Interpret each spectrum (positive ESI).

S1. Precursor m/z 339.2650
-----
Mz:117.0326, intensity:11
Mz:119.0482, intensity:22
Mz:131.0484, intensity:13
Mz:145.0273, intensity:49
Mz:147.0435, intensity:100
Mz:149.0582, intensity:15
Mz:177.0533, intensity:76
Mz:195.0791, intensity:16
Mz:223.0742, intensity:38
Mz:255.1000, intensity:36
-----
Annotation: Tentative composition C24H35O+. A better scan would help confirm this. Some main peaks are unassigned, so the spectrum may be mixed. Retention time: 7.8 min.

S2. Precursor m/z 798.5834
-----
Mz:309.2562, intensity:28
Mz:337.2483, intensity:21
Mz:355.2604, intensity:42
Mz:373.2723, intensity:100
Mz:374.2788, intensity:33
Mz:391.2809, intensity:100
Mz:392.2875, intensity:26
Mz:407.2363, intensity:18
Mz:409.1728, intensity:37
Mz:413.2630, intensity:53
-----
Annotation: Tentative composition C48H80NO8+. Another ion of the same compound would help confirm this. Retention time: 7.9 min.
Assigned peaks: 309.2562 C23H33+ | 355.2604 C24H35O2+ | 373.2723 C24H37O3+ | 391.2809 C24H39O4+ | 407.2363 C30H31O+

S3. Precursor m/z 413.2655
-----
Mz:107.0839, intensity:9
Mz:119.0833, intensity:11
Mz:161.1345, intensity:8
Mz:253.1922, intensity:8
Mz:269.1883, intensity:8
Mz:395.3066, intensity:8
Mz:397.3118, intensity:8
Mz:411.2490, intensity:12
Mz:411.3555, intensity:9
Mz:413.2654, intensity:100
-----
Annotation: Tentative composition C24H38NaO4+. A better scan would help confirm this. Retention time: 8.0 min.

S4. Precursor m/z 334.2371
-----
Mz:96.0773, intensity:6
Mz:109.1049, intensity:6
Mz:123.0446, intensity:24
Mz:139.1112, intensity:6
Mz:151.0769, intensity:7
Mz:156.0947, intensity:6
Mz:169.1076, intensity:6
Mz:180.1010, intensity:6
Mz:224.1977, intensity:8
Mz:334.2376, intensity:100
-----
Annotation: C20H32NO3+; most likely C20H31NO3 as [M+H]+. No structure assigned. Retention time: 8.0 min.

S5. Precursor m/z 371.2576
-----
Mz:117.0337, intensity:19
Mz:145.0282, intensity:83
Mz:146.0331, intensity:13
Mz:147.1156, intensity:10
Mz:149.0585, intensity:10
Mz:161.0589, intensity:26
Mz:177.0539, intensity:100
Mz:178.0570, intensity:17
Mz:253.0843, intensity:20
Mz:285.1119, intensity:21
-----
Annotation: Ion formula C24H35O3+; adduct and structure open. A better scan would help confirm this. Retention time: 8.0 min.
Assigned peaks: 117.0337 C8H5O+ | 145.0282 C9H5O2+ | 147.1156 C11H15+ | 149.0585 C9H9O2+ | 161.0589 C10H9O2+ | 177.0539 C10H9O3+

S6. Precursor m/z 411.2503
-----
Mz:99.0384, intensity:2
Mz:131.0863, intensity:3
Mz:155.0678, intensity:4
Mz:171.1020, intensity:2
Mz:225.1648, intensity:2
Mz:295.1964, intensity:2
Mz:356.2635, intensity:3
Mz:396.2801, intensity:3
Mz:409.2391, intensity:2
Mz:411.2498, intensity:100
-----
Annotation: Tentative composition C24H36NaO4+. A better scan would help confirm this. Retention time: 8.1 min.

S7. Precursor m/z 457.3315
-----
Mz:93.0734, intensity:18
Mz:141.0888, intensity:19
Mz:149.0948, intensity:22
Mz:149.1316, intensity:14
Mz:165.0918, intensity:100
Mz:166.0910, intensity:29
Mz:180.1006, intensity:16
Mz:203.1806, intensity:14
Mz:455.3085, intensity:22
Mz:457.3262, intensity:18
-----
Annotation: Tentative composition C29H45O4+. Retention time: 8.1 min.

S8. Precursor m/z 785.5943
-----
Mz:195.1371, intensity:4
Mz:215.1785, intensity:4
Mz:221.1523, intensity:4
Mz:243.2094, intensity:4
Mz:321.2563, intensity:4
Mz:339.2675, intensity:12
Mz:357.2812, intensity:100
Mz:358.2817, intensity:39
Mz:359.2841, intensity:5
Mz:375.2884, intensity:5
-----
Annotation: Ion formula C48H81O8+; adduct and structure open. Retention time: 8.4 min.

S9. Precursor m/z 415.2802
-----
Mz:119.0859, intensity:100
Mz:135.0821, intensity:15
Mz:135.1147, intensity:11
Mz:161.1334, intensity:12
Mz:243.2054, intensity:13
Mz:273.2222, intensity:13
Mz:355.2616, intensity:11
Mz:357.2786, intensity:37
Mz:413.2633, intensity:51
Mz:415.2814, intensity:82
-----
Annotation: C24H40NaO4+; most likely C24H40O4 as [M+Na]+. No structure assigned. Class: Steroids and steroid derivatives. Retention time: 8.4 min.
Assigned peaks: 119.0859 C9H11+ | 273.2222 C19H29O+ | 357.2786 C24H37O2+ | 415.2814 C24H40NaO4+ precursor
Possible structures for C24H40O4 [M+Na]+ (probability): 11beta,12beta-Dihydroxy-5beta-cholan-24-oic Acid, CC(CCC(=O)O)C1CCC2C3CCC4CCCCC4(C)C3C(O)C(O)C12C 7% | CC(CCC(=O)O)C1CCC2C3CCC4CC(O)CCC4(C)C3C(O)CC12C 6% | 1beta,3alpha-Dihydroxy-5beta-cholan-24-oic Acid, CC(CCC(=O)O)C1CCC2C3CCC4CC(O)CC(O)C4(C)C3CCC12C 5% | Deoxycholic acid, CC(CCC(=O)O)C1CCC2C3CCC4CC(O)CCC4(C)C3CC(O)C12C 4% | Avideoxycholic acid, CC(CCC(=O)O)C1C(O)CC2C3CCC4CC(O)CCC4(C)C3CCC21C 4% | other 74%

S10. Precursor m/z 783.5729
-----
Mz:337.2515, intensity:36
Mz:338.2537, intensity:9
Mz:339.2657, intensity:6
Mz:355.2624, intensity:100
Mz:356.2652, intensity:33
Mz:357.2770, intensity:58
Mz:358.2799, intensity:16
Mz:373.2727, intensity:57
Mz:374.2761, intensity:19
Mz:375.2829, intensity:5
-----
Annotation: [M+H]+ of C48H78O8; a weak lead is CC(CCC(=O)O)C1CCC2C3C(O)CC4CC(OC(=O)CCC(C)C5CCC6C7C(O)CC8CC(O)CCC8(C)C7CC(O)C56C)CCC4(C)C3CCC12C or something close to it. Retention time: 8.5 min.
Assigned peaks: 337.2515 C24H33O+ | 339.2657 C24H35O+ | 355.2624 C24H35O2+ | 357.2770 C24H37O2+ | 373.2727 C24H37O3+
Possible structures for C48H78O8 [M+H]+ (probability): CC(CCC(=O)O)C1CCC2C3C(O)CC4CC(OC(=O)CCC(C)C5CCC6C7C(O)CC8CC(O)CCC8(C)C7CC(O)C56C)CCC4(C)C3CCC12C 21% | CC(CCC(=O)OC1CCC2(C)C(C1)CC(O)C1C2CC(O)C2(C)C(C(C)CCC(=O)O)CCC12)C1CCC2C3CCC4CC(O)CCC4(C)C3CC(O)C12C 10% | CC(CCC(=O)OC1CCC2(C)C(C1)CC(O)C1C2CC(O)C2(C)C(C(C)CCC(=O)O)CCC12)C1CCC2C3C(O)CC4CC(O)CCC4(C)C3CCC12C 7% | other 62%

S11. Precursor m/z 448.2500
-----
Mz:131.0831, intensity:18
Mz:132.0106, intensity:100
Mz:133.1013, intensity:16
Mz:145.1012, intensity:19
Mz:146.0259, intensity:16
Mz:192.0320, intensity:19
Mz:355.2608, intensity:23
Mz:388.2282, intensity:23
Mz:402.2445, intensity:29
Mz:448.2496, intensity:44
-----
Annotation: Neutral losses: CH2O2 to 402.2445, C2H4O2 to 388.2282. Fragments with one fitting formula: 145.1012 C11H13+, 133.1013 C10H13+. Retention time: 8.5 min.

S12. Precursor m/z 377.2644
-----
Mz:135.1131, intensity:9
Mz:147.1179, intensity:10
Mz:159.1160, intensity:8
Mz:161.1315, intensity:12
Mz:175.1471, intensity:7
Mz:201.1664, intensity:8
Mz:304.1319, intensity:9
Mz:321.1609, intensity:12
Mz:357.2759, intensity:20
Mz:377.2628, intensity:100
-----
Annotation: Fragments with one fitting formula: 161.1315 C12H17+, 159.1160 C12H15+. Retention time: 8.5 min.

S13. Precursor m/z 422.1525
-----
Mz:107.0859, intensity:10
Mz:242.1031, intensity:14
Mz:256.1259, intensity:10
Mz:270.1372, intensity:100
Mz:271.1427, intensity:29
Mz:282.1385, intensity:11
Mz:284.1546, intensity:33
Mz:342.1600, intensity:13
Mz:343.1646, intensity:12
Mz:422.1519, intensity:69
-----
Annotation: Tentative composition C20H25FN3O4S+. Retention time: 8.5 min.
Assigned peaks: 256.1259 C12H19FN3S+ | 270.1372 C16H17FN3+ | 282.1385 C17H17FN3+ | 284.1546 C17H19FN3+ | 422.1519 C20H25FN3O4S+ precursor
Possible structures for C20H24FN3O4S [M+H]+ (probability): CC(C)c1nc(N(C)S(C)(=O)=O)nc(-c2ccc(F)cc2)c1C=CC1OCCO1 10% | CCOC(=O)C=Cc1c(-c2ccc(F)cc2)nc(N(C)S(C)(=O)=O)nc1C(C)C 5% | other 85%

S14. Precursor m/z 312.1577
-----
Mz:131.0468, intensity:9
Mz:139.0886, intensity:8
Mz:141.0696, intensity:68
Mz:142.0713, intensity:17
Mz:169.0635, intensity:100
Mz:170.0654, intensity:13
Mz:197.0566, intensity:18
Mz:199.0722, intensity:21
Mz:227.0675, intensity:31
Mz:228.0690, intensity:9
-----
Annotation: Ion formula C19H22NO3+; adduct and structure open. A better scan would help confirm this. Retention time: 8.6 min.
Assigned peaks: 141.0696 C11H9+ | 169.0635 C12H9O+ | 227.0675 C14H11O3+

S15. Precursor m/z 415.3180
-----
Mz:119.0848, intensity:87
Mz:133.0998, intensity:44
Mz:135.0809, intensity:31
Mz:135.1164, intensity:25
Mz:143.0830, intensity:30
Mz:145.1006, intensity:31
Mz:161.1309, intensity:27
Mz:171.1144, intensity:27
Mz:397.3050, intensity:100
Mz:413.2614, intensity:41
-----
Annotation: Tentative composition C27H43O3+. Retention time: 8.6 min.

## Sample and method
Listed for the study as a whole: Homo sapiens, Rattus norvegicus
Mass spectrometer: maXis
Preparation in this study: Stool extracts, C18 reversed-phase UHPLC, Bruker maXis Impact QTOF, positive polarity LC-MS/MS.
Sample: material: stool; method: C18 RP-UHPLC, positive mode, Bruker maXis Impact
Data set: Global Stool Dataset - C18-LC-MS/MS Positive polarity
